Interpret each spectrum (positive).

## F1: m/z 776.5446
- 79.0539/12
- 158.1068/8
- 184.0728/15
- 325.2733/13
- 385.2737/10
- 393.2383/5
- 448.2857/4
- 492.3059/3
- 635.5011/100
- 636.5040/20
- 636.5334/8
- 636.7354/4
Tentative composition C41H79NO10P+. This scan alone may not settle the call. Elutes at 6.1 min.
Peak formulas, by exact mass: 79.0539 C6H7+ | 184.0728 C5H15NO4P+ | 325.2733 C20H37O3+ | 385.2737 C25H37O3+ | 393.2383 C19H38O6P+ | 635.5011 C35H72O7P+ | 636.5334 C35H75NO6P+

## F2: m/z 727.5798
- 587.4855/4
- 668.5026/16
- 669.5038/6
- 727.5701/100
Tentative composition C39H81N2NaO6P+. Likely class: Sphingolipids. Elutes at 6.3 min.
Peak formulas, by exact mass: 587.4855 C31H69N2NaO4P+ | 668.5026 C36H72NNaO6P+ (C3H9N lost) | 727.5701 precursor

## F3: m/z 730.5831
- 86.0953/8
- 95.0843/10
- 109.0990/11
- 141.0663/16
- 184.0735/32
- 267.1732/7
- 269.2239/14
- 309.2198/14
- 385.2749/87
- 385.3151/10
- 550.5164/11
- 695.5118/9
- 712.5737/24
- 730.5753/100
Precursor loses C6H12O6 to 550.5164. Low-mass fragments fit 86.0953 C5H12N+. Tentative formulas, best first: C39H81NNaO9+ (score 0.10, explains 85%). Elutes at 6.3 min.

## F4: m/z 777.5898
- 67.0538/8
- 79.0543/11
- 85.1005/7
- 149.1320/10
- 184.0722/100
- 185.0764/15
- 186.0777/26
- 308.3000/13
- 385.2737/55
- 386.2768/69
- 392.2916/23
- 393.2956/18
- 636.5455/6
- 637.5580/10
Low-mass fragments fit 149.1320 C11H17+, 85.1005 C6H13+, 79.0543 C6H7+, 67.0538 C5H7+. Elutes at 6.7 min.

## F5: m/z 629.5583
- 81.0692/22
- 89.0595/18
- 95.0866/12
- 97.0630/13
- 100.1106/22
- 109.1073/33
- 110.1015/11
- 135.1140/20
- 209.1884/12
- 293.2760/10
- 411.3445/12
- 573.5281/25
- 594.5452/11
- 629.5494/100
Low-mass fragments fit 89.0595 C4H9O2+, 81.0692 C6H9+. Commonly read as 89.0595 (polyethylene glycol unit), though other structures fit. Elutes at 7.0 min.

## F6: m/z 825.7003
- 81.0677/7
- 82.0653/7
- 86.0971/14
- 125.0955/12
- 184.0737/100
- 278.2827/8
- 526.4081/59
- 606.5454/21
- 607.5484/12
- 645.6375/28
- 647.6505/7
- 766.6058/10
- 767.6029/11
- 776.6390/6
Low-mass fragments fit 86.0971 C5H12N+, 82.0653 C5H8N+. Elutes at 7.2 min.

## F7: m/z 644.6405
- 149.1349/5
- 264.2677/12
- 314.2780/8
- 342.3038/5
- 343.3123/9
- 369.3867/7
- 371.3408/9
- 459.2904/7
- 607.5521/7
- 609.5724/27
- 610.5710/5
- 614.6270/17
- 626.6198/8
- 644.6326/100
Tentative composition C43H82NO2+. This scan alone may not settle the call. Elutes at 7.3 min.

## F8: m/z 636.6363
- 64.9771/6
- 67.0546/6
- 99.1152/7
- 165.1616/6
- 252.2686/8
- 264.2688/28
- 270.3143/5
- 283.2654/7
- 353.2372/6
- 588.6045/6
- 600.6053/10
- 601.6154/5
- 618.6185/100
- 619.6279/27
A weak lead: Cer 41:1;O2, C41H81NO3, [M+H]+. Elutes at 7.3 min.
Peak formulas, by exact mass: 67.0546 C5H7+ | 252.2686 C17H34N+ | 264.2688 C18H34N+ | 270.3143 C18H40N+ | 588.6045 C40H78NO+ (CH4O2 lost) | 600.6053 C41H78NO+ (2 H2O lost) | 618.6185 C41H80NO2+ (H2O lost)

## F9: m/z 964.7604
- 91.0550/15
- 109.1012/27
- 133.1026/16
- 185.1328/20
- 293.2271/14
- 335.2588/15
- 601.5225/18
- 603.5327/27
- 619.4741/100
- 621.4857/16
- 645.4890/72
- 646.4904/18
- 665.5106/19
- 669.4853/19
Low-mass fragments fit 109.1012 C8H13+, 91.0550 C7H7+. Elutes at 7.4 min.

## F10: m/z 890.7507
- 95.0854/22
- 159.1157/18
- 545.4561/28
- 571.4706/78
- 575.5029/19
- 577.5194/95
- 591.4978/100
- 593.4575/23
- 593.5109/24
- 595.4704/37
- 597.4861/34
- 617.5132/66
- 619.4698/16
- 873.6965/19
Low-mass fragments fit 95.0854 C7H11+. Elutes at 7.5 min.

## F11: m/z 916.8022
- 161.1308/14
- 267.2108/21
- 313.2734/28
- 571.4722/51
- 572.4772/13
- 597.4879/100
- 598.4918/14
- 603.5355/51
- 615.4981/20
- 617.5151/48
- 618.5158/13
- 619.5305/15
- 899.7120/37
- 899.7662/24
Ion formula C57H106NO7+; adduct and structure open. Likely class: Glycerolipids. Elutes at 7.5 min.
Peak formulas, by exact mass: 267.2108 C20H27+ | 313.2734 C19H37O3+ | 571.4722 C37H63O4+ | 603.5355 C39H71O4+ | 615.4981 C39H67O5+ | 617.5151 C39H69O5+ | 619.5305 C39H71O5+ | 899.7662 C57H103O7+ (NH3 lost)

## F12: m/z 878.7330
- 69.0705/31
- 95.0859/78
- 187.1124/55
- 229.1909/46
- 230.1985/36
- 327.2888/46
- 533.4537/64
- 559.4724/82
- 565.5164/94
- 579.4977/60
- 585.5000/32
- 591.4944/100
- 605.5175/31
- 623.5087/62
Tentative composition C56H96NO6+. Likely class: Glycerolipids. Elutes at 7.6 min.
Peak formulas, by exact mass: 69.0705 C5H9+ | 95.0859 C7H11+ | 187.1124 C13H15O+ | 327.2888 C20H39O3+ | 533.4537 C34H61O4+ | 559.4724 C36H63O4+ | 565.5164 C36H69O4+ | 579.4977 C36H67O5+ | 585.5000 C42H65O+ | 591.4944 C37H67O5+ | 605.5175 C41H67NO2+• | 623.5087 C37H69NO6+•

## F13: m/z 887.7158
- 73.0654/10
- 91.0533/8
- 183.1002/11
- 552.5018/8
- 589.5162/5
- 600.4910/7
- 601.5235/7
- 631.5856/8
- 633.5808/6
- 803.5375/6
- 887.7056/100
Tentative composition C56H96NaO6+. Elutes at 7.7 min.
Peak formulas, by exact mass: 73.0654 C4H9O+ | 91.0533 C7H7+ | 183.1002 C10H15O3+ | 600.4910 C40H65NaO2+• | 631.5856 C38H79O6+ | 887.7056 precursor

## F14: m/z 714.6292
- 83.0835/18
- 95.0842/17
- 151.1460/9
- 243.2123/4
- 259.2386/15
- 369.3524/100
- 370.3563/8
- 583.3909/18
A weak lead: CE 22:6, C49H76O2, [M+NH4]+. This scan alone may not settle the call. Elutes at 7.9 min.
Peak formulas, by exact mass: 369.3524 C27H45+

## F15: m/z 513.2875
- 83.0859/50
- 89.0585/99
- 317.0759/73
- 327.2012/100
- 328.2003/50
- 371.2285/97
Tentative composition C28H42NaO7+. Another ion of the same compound would help confirm this. Elutes at 8.2 min.

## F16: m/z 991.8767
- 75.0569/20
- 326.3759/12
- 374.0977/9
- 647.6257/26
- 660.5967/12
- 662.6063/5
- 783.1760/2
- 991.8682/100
Tentative composition C63H116NaO6+. Another ion of the same compound would help confirm this. Elutes at 8.2 min.

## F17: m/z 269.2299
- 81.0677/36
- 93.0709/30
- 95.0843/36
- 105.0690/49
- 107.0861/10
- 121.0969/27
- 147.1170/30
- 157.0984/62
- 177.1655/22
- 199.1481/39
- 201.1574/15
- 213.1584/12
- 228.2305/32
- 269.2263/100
Unassigned. Elutes at 8.2 min.

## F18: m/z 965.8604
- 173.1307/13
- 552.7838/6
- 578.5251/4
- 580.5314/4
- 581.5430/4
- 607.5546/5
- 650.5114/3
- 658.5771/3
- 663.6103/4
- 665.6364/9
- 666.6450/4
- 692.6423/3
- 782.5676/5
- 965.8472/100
Ion formula C61H114NaO6+; adduct and structure open. Another ion of the same compound would help confirm this. Elutes at 8.3 min.

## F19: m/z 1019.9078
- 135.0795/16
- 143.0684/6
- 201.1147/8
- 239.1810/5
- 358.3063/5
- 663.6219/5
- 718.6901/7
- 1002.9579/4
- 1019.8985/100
Tentative composition C65H120NaO6+. Elutes at 8.4 min.
Peak formulas, by exact mass: 135.0795 C9H11O+ | 143.0684 C5H12NaO3+ | 663.6219 C41H84NaO4+ | 1019.8985 precursor

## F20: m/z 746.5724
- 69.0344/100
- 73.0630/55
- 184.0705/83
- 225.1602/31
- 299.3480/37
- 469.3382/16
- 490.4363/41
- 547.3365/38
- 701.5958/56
Tentative composition C41H81NO8P+. Elutes at 8.5 min.

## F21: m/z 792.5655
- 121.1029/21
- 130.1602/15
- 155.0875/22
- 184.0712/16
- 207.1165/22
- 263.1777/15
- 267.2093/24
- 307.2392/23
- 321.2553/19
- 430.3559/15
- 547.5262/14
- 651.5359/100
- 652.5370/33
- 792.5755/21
Tentative composition C45H79NO8P+. This scan alone may not settle the call. Elutes at 8.5 min.
Peak formulas, by exact mass: 207.1165 C16H15+ | 307.2392 C16H36O3P+ | 547.5262 C40H67+ | 651.5359 C43H71O4+

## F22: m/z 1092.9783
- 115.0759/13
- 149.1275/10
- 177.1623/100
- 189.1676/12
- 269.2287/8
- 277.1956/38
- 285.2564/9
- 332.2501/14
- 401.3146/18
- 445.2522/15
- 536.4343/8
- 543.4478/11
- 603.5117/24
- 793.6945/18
Low-mass fragments fit 149.1275 C6H17N2O2+, 115.0759 C6H11O2+. Elutes at 8.7 min.

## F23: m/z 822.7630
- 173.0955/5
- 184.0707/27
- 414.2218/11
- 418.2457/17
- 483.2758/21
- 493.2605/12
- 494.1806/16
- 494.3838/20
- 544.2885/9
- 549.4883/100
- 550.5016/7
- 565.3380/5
Likely formula C51H96O6 ([M+NH4]+, ion C51H100NO6+). Much of the strong signal is not assigned to this ion. Elutes at 9.9 min.

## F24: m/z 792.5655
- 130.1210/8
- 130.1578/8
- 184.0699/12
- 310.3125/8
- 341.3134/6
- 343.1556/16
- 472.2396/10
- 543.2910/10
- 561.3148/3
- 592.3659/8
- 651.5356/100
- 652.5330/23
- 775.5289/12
Tentative composition C45H79NO8P+. This scan alone may not settle the call. Elutes at 10.3 min.
Peak formulas, by exact mass: 651.5356 C43H71O4+ | 775.5289 C45H76O8P+ (NH3 lost)

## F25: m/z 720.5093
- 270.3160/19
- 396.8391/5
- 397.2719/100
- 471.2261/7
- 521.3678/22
Tentative formulas, best first: C41H70NO9+ (score 0.20, explains 80%). Elutes at 10.8 min.

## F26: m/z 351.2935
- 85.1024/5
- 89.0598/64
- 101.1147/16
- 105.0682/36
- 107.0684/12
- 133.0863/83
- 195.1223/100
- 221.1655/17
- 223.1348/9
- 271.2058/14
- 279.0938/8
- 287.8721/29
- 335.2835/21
Low-mass fragments fit 133.0863 C6H13O3+, 89.0598 C4H9O2+. Commonly read as 133.0863 (polyethylene glycol unit), 89.0598 (polyethylene glycol unit), though other structures fit. Elutes at 11.4 min.

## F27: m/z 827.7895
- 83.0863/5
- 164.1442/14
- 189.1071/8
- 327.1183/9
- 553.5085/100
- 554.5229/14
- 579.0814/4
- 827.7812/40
Low-mass fragments fit 164.1442 C11H18N+, 83.0863 C6H11+. Elutes at 11.7 min.

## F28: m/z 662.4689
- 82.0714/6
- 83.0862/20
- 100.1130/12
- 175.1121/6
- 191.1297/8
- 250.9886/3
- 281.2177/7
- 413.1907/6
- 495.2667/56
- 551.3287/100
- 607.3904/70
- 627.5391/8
Low-mass fragments fit 100.1130 C6H14N+, 83.0862 C6H11+. Elutes at 12.4 min.

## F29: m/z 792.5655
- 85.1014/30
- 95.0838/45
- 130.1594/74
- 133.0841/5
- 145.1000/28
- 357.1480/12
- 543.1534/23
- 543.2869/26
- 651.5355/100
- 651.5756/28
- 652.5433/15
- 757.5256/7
A weak lead: PE 40:6, C45H78NO8P, [M+H]+. This scan alone may not settle the call. Elutes at 13.4 min.
Peak formulas, by exact mass: 85.1014 C6H13+ | 130.1594 C8H20N+ | 145.1000 C11H13+ | 651.5355 C43H71O4+ | 652.5433 C39H75NO4P+

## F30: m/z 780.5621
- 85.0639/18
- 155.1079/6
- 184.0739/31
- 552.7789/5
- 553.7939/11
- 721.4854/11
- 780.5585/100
Likely formula C44H78NO8P ([M+H]+, ion C44H79NO8P+). This scan alone may not settle the call. Elutes at 13.5 min.
Peak formulas, by exact mass: 85.0639 C5H9O+ | 184.0739 C5H15NO4P+ | 780.5585 precursor

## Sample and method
Instrument: 6560 Q-TOF LC/MS
Preparation in this study: Lipid extraction of zebrafish liver; LC-MS/MS on an Agilent 6560 ion mobility Q-TOF, MS2 acquisition of pooled QC samples.
Study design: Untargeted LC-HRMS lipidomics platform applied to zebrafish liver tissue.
Run type: pooled QC
Study: Lipidomics of zebrafish liver tissues
